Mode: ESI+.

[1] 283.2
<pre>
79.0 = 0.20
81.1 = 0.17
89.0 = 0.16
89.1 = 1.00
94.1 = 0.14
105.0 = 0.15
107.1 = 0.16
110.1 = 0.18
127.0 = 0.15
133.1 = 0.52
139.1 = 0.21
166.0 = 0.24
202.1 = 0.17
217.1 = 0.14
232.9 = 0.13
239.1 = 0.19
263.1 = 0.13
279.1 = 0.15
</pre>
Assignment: [M+H]+ of C12H26O7; best candidate, uncertain: Hexaethylene glycol, OCCOCCOCCOCCOCCOCCO. Observed at 2.0 min.

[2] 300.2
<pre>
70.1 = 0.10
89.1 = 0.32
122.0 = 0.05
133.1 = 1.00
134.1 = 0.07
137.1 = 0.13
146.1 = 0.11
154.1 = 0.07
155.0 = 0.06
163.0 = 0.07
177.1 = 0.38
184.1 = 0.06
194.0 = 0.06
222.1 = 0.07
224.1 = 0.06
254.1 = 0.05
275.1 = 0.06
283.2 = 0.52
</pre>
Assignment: Ion formula probably C12H30NO7+. This ion alone may not settle the call. (p = 0.67). Observed at 2.0 min.

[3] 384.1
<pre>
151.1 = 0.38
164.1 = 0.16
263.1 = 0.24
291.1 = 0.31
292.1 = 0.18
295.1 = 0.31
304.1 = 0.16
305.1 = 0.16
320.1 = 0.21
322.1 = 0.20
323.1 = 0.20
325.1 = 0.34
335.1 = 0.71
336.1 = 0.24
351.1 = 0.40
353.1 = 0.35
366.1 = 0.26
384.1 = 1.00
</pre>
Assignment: Likely formula C21H21NO6 ([M+H]+, ion C21H22NO6+). (p = 0.83). Observed at 2.1 min.
Ranked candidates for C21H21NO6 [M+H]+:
  Adlumine, COc1cc2c(cc1OC)C(C1OC(=O)c3c1ccc1c3OCO1)N(C)CC2, p=0.14
  Yenhusomidine, COc1cc2c(cc1OC)C1(C(=O)c3ccc4c(c3C1O)OCO4)N(C)CC2, p=0.12
  COc1c2c(cc3c1OCO3)C1C(c3ccc4c(c3CN1C)OCO4)C(O)C2, p=0.05
  none of these, p=0.69

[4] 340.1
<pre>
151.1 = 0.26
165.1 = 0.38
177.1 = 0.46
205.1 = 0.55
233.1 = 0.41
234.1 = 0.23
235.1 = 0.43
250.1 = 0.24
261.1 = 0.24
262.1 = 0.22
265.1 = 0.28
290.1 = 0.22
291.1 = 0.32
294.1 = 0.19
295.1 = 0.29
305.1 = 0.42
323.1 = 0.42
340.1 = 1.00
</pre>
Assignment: Ion formula probably C19H18NO5+. (p = 0.71). Observed at 2.1 min.

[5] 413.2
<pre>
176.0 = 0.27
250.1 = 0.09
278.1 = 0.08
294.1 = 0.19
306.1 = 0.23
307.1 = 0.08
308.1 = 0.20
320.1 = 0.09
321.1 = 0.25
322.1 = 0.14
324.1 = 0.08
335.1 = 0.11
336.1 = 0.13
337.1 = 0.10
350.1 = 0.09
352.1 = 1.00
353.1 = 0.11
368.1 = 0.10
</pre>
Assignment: Ion formula probably C22H25N2O6+. (p = 0.58). Observed at 2.4 min.

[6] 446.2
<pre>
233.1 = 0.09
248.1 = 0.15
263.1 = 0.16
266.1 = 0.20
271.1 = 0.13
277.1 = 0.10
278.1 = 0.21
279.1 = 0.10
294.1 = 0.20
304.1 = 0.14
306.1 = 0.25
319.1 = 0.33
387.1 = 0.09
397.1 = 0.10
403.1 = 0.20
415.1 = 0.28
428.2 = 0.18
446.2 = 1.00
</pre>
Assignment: Ion formula probably C26H24NO6+. (p = 0.60). Observed at 2.5 min.

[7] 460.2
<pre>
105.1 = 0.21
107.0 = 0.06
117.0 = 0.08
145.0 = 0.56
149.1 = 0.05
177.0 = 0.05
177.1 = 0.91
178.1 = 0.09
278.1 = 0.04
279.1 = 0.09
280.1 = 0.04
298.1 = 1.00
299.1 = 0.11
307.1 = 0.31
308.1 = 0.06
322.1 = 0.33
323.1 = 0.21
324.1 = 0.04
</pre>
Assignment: Ion formula probably C24H30NO8+. (p = 0.51). Observed at 2.6 min.

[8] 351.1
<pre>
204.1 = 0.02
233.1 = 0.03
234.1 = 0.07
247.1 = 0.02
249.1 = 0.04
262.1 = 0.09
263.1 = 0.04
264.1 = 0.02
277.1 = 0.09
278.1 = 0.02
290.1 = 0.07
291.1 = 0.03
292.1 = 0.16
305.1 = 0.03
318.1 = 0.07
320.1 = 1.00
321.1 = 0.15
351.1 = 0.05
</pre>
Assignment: Likely formula C20H18N2O4 ([M+H]+, ion C20H19N2O4+). (p = 0.75). Observed at 2.6 min.
Ranked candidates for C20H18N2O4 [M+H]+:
  Corydamine, CNCCc1cc2c(cc1-c1cc3ccc4c(c3cn1)OCO4)OCO2, p=0.38
  none of these, p=0.62

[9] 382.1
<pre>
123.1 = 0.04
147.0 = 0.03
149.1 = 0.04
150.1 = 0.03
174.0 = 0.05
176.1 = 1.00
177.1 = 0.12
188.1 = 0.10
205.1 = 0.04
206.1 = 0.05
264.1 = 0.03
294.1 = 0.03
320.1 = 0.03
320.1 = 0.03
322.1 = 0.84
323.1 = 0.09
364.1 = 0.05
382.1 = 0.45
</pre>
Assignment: Ion formula probably C21H20NO6+. (p = 0.58). Observed at 2.7 min.

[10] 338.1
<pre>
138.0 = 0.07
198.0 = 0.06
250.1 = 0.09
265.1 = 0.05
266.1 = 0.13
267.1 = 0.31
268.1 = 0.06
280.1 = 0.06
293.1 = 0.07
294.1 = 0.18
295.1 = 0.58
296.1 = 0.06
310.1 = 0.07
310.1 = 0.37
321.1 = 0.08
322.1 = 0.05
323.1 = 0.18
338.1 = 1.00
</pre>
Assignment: Likely formula C19H15NO5 ([M+H]+, ion C19H16NO5+). (p = 0.83). Observed at 2.9 min.

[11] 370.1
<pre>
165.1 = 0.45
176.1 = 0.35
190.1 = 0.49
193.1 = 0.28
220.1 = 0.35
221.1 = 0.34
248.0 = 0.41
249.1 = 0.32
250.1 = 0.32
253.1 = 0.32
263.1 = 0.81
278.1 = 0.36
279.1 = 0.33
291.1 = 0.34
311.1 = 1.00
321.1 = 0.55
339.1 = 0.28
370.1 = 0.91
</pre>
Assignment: Ion formula probably C20H20NO6+. (p = 0.85). Observed at 3.1 min.

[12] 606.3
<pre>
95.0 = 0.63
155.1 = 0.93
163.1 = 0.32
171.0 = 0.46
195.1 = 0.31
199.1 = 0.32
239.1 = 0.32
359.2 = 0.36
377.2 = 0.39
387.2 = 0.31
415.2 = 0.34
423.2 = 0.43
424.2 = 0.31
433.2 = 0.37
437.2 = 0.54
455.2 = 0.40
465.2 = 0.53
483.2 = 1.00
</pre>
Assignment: Composition C31H44NO11+; not identified further. (p = 0.97). Observed at 3.4 min.

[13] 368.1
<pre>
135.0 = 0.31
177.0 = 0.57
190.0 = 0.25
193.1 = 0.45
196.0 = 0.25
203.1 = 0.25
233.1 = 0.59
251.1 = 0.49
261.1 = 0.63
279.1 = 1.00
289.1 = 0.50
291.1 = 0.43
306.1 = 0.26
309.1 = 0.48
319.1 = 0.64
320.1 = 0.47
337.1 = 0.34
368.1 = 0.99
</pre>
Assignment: Ion formula probably C20H18NO6+. (p = 0.71). Observed at 3.5 min.
Ranked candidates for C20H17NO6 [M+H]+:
  Bicuculline, CN1CCc2cc3c(cc2C1C1OC(=O)c2c1ccc1c2OCO1)OCO3, p=0.25
  Sibiricine, CN1CCc2cc3c(cc2C12C(=O)c1ccc4c(c1C2O)OCO4)OCO3, p=0.09
  CN1CCc2cc3c(cc2C12OCc1c(ccc4c1OCO4)C2=O)OCO3, p=0.09
  CN1C(=O)c2c(ccc3c2OCO3)C2C(O)Cc3cc4c(cc3C21)OCO4, p=0.05
  none of these, p=0.52

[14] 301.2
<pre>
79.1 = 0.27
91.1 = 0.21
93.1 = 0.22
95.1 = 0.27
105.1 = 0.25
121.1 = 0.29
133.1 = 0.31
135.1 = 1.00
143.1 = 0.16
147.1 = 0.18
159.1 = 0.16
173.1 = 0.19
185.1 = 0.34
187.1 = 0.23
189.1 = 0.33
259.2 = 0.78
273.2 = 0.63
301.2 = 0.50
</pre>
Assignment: Ion formula probably C20H29O2+. (p = 0.87). Observed at 3.6 min.

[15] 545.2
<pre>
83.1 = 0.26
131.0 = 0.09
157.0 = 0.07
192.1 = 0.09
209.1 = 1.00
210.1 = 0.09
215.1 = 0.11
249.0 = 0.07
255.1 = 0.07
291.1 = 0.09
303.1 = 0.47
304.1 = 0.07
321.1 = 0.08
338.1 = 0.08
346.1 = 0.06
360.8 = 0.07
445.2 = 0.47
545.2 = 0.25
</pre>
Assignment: Ion formula probably C26H34NaO11+. The call may need more than this one scan. (p = 0.53). Observed at 3.8 min.
Ranked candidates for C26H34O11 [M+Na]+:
  CC=C(C)C(=O)OC(c1cc(OC)c2c(c1)OCO2)C(C)OC(=O)C(C)(O)C(C)OC(=O)C1(C)OC1C, p=0.14
  COc1cc(C(OC(=O)C(C)(O)C(C)OC(=O)C=C(C)C)C(C)OC(=O)C2(C)OC2C)cc2c1OCO2, p=0.03
  none of these, p=0.83

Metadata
Instrument: Maxis II HD Bruker q-TOF
Sample: run type: standard
Study: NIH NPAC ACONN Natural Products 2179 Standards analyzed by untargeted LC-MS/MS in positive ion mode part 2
